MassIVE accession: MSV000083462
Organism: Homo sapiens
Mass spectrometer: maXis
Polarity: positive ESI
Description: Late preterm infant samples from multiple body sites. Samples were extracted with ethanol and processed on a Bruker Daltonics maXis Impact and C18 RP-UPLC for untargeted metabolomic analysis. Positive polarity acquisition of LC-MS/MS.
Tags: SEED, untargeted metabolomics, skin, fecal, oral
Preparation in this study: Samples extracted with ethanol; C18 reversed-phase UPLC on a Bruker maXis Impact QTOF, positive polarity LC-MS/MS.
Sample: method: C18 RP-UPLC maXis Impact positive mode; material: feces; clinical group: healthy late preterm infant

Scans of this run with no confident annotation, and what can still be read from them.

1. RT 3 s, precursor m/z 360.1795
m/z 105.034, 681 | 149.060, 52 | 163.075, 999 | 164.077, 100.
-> [M+NH4]+ of C20H22O5; best candidate, uncertain: Di(propylene glycol) dibenzoate, CC(COCC(C)OC(=O)c1ccccc1)OC(=O)c1ccccc1. Confidence 0.63.
Possible structures for C20H22O5 [M+NH4]+ (probability): 0.63 Di(propylene glycol) dibenzoate, CC(COCC(C)OC(=O)c1ccccc1)OC(=O)c1ccccc1 | 0.14 2-(2-benzoyloxypropoxy)propyl benzoate, CC(COC(=O)c1ccccc1)OCC(C)OC(=O)c1ccccc1 | 0.06 2-(1-benzoyloxypropan-2-yloxy)propyl benzoate, CC(COC(=O)c1ccccc1)OC(C)COC(=O)c1ccccc1 | 0.04 3-(3-benzoyloxypropoxy)propyl benzoate, O=C(OCCCOCCCOC(=O)c1ccccc1)c1ccccc1 | 0.13 other
Peaks: 105.034 C7H5O+ | 149.060 C9H9O2+ | 163.075 C10H11O2+ (loss of C10H15NO3)

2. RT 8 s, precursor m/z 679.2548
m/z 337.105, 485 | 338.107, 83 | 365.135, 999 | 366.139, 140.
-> Tentative formulas, best first: C40H39O10+, score 0.14. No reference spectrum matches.

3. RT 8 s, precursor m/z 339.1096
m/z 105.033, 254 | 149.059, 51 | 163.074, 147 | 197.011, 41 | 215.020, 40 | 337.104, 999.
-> [M+Na]+ of C18H18O5; best candidate, uncertain: Diethylene glycol dibenzoate, O=C(OCCOCCOC(=O)c1ccccc1)c1ccccc1. What was isolated is the M+2 isotope of that ion. Confidence 0.68.

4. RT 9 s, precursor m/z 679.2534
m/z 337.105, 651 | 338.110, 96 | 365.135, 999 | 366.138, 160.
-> Tentative formulas, best first: C40H39O10+, score 0.14. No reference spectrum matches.

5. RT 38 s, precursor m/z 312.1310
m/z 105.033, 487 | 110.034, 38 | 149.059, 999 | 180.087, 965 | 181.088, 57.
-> [M+H]+ of C12H17N5O5; best candidate, uncertain: N2,N2-Dimethylguanosine, CN(C)c1nc2c(ncn2C2OC(CO)C(O)C2O)c(=O)[nH]1. Confidence 0.68.
Possible structures for C12H17N5O5 [M+H]+ (probability): 0.68 N2,N2-Dimethylguanosine, CN(C)c1nc2c(ncn2C2OC(CO)C(O)C2O)c(=O)[nH]1 | 0.32 other
Peaks: 105.033 C7H5O+ | 149.059 C9H9O2+ (loss of C3H9N5O3)

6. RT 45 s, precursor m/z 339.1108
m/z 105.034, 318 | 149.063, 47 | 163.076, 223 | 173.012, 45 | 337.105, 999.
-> [M+Na]+ of C18H18O5; best candidate, uncertain: Diethylene glycol dibenzoate, O=C(OCCOCCOC(=O)c1ccccc1)c1ccccc1. What was isolated is the M+2 isotope of that ion. Confidence 0.60.

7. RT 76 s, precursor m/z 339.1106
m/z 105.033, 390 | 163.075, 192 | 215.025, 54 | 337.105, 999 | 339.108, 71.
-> Likely Diethylene glycol dibenzoate, O=C(OCCOCCOC(=O)c1ccccc1)c1ccccc1 (C18H18O5, [M+Na]+). What was isolated is the M+2 isotope of that ion. Confidence 0.71.

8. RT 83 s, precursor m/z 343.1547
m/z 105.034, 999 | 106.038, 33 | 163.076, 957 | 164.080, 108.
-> [M+H]+ of C20H22O5; best candidate, uncertain: Di(propylene glycol) dibenzoate, CC(COCC(C)OC(=O)c1ccccc1)OC(=O)c1ccccc1. Confidence 0.61.
Possible structures for C20H22O5 [M+H]+ (probability): 0.61 Di(propylene glycol) dibenzoate, CC(COCC(C)OC(=O)c1ccccc1)OC(=O)c1ccccc1 | 0.11 2-(2-benzoyloxypropoxy)propyl benzoate, CC(COC(=O)c1ccccc1)OCC(C)OC(=O)c1ccccc1 | 0.10 3-(3-benzoyloxypropoxy)propyl benzoate, O=C(OCCCOCCCOC(=O)c1ccccc1)c1ccccc1 | 0.09 2-(1-benzoyloxypropan-2-yloxy)propyl benzoate, CC(COC(=O)c1ccccc1)OC(C)COC(=O)c1ccccc1 | 0.09 other
Peaks: 105.034 C7H5O+ | 163.076 C10H11O2+ (loss of C10H12O3)

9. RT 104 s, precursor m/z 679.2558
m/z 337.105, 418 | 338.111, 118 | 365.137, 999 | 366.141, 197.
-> Tentative formulas, best first: C40H39O10+, score 0.14; C33H43O15+, score 0.10. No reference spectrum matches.

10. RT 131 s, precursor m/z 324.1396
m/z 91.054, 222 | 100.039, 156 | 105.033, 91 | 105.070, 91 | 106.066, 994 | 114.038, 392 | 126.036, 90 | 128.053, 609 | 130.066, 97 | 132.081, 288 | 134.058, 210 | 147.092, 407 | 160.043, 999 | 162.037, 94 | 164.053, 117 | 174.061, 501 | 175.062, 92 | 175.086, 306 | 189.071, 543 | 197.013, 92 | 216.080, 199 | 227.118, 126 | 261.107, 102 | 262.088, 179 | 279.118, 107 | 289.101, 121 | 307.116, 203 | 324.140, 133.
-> Likely CC1(C)SC(CNC(=O)C(N)c2ccccc2)NC1C(=O)O (C15H21N3O3S, [M+H]+). A better scan would help confirm this. Confidence 0.73.
Possible structures for C15H21N3O3S [M+H]+ (probability): 0.73 CC1(C)SC(CNC(=O)C(N)c2ccccc2)NC1C(=O)O | 0.27 other
Peaks: 91.054 C7H7+ benzyl/tropylium | 100.039 C4H6NO2+ | 105.033 C7H5O+ | 105.070 C8H9+ | 106.066 C7H8N+ (*C(N)c1ccccc1) | 114.038 C5H8NS+ | 126.036 C6H8NS+ (loss of C9H14N2O3) | 128.053 C6H10NS+ (loss of C9H12N2O3) | 130.066 C9H8N+ (loss of C6H14N2O3S) | 132.081 C9H10N+ (loss of C6H12N2O3S) | 134.058 C8H8NO+ (*C(=O)C(N)c1ccccc1) | 147.092 C9H11N2+ (loss of C6H11NO3S) | 160.043 C6H10NO2S+ (*C1NC(C(=O)O)C(C)(C)S1) | 162.037 C9H8NS+ (loss of C6H14N2O3) | 164.053 C9H10NS+ (loss of C6H12N2O3) | 175.086 C10H11N2O+ (loss of C5H11NO2S) | 189.071 C7H13N2O2S+ (*NCC1NC(C(=O)O)C(C)(C)S1) | 216.080 C8H14N3O2S+ (loss of C7H8O) | 227.118 C14H15N2O+ (loss of CH7NO2S) | 261.107 C14H17N2OS+ (loss of CH5NO2) | 262.088 C14H16NO2S+ (loss of CH6N2O) | 279.118 C14H19N2O2S+ (loss of CH3NO) | 289.101 C15H17N2O2S+ (loss of H2O + NH3) | 324.140 C15H22N3O3S+ precursor

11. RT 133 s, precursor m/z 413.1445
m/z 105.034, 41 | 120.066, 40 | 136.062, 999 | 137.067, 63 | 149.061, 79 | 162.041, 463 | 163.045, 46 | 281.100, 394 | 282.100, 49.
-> Likely metal adduct ion. Confidence 0.58.

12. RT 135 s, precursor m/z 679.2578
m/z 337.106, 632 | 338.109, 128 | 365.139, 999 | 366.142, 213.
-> Tentative formulas, best first: C33H43O15+, score 0.28. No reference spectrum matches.

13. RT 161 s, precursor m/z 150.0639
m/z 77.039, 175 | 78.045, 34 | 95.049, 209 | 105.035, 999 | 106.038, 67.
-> Ion formula C9H9O2+; adduct and structure open. What was isolated is the M+1 isotope of that ion. Confidence 0.97.

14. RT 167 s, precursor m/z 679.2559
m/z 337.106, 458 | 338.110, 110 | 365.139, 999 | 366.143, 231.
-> Tentative formulas, best first: C33H43O15+, score 0.22; C40H39O10+, score 0.10. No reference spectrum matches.

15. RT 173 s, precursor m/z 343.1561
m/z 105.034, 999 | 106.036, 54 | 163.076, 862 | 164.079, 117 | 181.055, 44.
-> [M+H]+ of C20H22O5; best candidate, uncertain: Di(propylene glycol) dibenzoate, CC(COCC(C)OC(=O)c1ccccc1)OC(=O)c1ccccc1. Confidence 0.61.
Possible structures for C20H22O5 [M+H]+ (probability): 0.61 Di(propylene glycol) dibenzoate, CC(COCC(C)OC(=O)c1ccccc1)OC(=O)c1ccccc1 | 0.11 2-(2-benzoyloxypropoxy)propyl benzoate, CC(COC(=O)c1ccccc1)OCC(C)OC(=O)c1ccccc1 | 0.10 3-(3-benzoyloxypropoxy)propyl benzoate, O=C(OCCCOCCCOC(=O)c1ccccc1)c1ccccc1 | 0.09 2-(1-benzoyloxypropan-2-yloxy)propyl benzoate, CC(COC(=O)c1ccccc1)OC(C)COC(=O)c1ccccc1 | 0.09 other
Peaks: 105.034 C7H5O+ | 163.076 C10H11O2+ (loss of C10H12O3)

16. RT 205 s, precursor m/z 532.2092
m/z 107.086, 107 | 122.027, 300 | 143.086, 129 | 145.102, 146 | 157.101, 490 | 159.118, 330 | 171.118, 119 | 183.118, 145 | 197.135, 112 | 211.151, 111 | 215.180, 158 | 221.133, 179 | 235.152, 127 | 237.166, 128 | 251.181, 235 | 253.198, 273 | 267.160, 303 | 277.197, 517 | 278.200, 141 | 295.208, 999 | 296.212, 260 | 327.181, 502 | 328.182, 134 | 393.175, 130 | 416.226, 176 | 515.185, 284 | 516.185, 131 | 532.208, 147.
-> Precursor loses NH3 to 515.185. By mass alone: 107.086 C8H11+. Tentative formulas, best first: C26H34N3O7S+, score 0.41; C29H30N3O7+, score 0.33. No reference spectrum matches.

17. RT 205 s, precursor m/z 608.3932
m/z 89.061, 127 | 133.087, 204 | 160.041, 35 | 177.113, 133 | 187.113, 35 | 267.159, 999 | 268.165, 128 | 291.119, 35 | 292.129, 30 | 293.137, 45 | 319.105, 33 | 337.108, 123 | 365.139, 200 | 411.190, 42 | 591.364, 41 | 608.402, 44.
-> [M+NH4]+ of C26H54O14; best candidate, uncertain: HO-PEG13-OH, OCCOCCOCCOCCOCCOCCOCCOCCOCCOCCOCCOCCOCCO. Class: Organooxygen compounds. Confidence 0.69.
Possible structures for C26H54O14 [M+NH4]+ (probability): 0.69 HO-PEG13-OH, OCCOCCOCCOCCOCCOCCOCCOCCOCCOCCOCCOCCOCCO | 0.31 other
Peaks: 89.061 C4H9O2+ | 133.087 C6H13O3+ | 177.113 C8H17O4+ | 267.159 C15H23O4+ | 293.137 C16H21O5+ | 591.364 C26H55O14+ (loss of NH3)

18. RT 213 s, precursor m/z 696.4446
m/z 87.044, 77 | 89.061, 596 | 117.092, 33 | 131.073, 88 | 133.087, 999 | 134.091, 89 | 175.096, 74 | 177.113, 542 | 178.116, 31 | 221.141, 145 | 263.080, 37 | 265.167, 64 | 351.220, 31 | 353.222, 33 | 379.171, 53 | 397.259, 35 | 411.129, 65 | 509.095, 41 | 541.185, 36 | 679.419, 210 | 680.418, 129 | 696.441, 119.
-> Likely HO-PEG15-OH, OCCOCCOCCOCCOCCOCCOCCOCCOCCOCCOCCOCCOCCOCCOCCO (C30H62O16, [M+NH4]+). A better scan would help confirm this. Confidence 0.71.
Possible structures for C30H62O16 [M+NH4]+ (probability): 0.71 HO-PEG15-OH, OCCOCCOCCOCCOCCOCCOCCOCCOCCOCCOCCOCCOCCOCCOCCO | 0.29 other
Peaks: 87.044 C4H7O2+ | 89.061 C4H9O2+ (*CCOCCO) | 133.087 C6H13O3+ (*CCOCCOCCO) | 175.096 C8H15O4+ | 177.113 C8H17O4+ (*CCOCCOCCOCCO) | 679.419 C30H63O16+ (loss of NH3) | 696.441 C30H66NO16+ precursor

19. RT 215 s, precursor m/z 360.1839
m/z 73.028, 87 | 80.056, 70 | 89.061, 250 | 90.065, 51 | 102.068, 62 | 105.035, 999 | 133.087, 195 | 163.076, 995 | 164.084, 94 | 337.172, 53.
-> [M+NH4]+ of C20H22O5; best candidate, uncertain: Di(propylene glycol) dibenzoate, CC(COCC(C)OC(=O)c1ccccc1)OC(=O)c1ccccc1. Confidence 0.60.
Possible structures for C20H22O5 [M+NH4]+ (probability): 0.60 Di(propylene glycol) dibenzoate, CC(COCC(C)OC(=O)c1ccccc1)OC(=O)c1ccccc1 | 0.14 2-(2-benzoyloxypropoxy)propyl benzoate, CC(COC(=O)c1ccccc1)OCC(C)OC(=O)c1ccccc1 | 0.06 2-(1-benzoyloxypropan-2-yloxy)propyl benzoate, CC(COC(=O)c1ccccc1)OC(C)COC(=O)c1ccccc1 | 0.04 3-(3-benzoyloxypropoxy)propyl benzoate, O=C(OCCCOCCCOC(=O)c1ccccc1)c1ccccc1 | 0.16 other
Peaks: 73.028 C3H5O2+ | 105.035 C7H5O+ | 163.076 C10H11O2+ (loss of C10H15NO3)
